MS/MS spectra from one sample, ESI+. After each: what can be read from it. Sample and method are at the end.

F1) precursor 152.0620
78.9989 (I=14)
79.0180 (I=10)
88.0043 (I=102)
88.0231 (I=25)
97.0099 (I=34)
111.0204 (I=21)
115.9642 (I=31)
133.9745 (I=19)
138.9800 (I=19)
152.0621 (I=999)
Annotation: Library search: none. No formula scored well. Observed at 350 s.

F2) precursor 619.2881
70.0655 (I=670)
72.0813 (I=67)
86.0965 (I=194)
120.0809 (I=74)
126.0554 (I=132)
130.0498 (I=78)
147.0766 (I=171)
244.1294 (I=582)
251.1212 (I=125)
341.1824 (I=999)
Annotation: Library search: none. Candidate ion formulas, none certain: C32H39N6O7+ (83% of fragment height). Small ions: 147.0766 C5H11N2O3+, 130.0498 C5H8NO3+, 126.0554 C6H8NO2+, 120.0809 C8H10N+, 86.0965 C5H12N+, 72.0813 C4H10N+, 70.0655 C4H8N+. Often a marker: 86.0965 (leucine or isoleucine immonium), 70.0655 (proline immonium); isomers are possible. Observed at 264 s.

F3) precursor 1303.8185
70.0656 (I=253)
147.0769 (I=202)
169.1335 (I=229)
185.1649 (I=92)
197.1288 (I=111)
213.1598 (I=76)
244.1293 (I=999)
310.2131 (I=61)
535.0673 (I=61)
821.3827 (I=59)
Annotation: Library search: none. No formula scored well. Small ions: 169.1335 C9H17N2O+, 147.0769 C5H11N2O3+, 70.0656 C4H8N+. Often a marker: 70.0656 (proline immonium); isomers are possible. Observed at 249 s.

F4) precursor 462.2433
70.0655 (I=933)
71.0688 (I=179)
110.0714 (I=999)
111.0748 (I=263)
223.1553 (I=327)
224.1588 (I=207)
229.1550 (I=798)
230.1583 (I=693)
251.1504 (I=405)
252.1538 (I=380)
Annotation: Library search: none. No formula scored well. Small ions: 110.0714 C5H8N3+, 70.0655 C4H8N+. Often a marker: 110.0714 (histidine immonium), 70.0655 (proline immonium); isomers are possible. Observed at 234 s.

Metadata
Mass spectrometer: Q Exactive
Preparation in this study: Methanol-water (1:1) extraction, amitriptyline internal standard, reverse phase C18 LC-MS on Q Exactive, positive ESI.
Sample: run type: medium control; treatment: none (BHI only); setting: anaerobic; time: 6 h; medium: diluted BHI; method: C18 reverse phase, positive ESI, Q Exactive; extract: methanol-water (1:1)
Project: Bacteroides thetaiotaomicron
Keywords: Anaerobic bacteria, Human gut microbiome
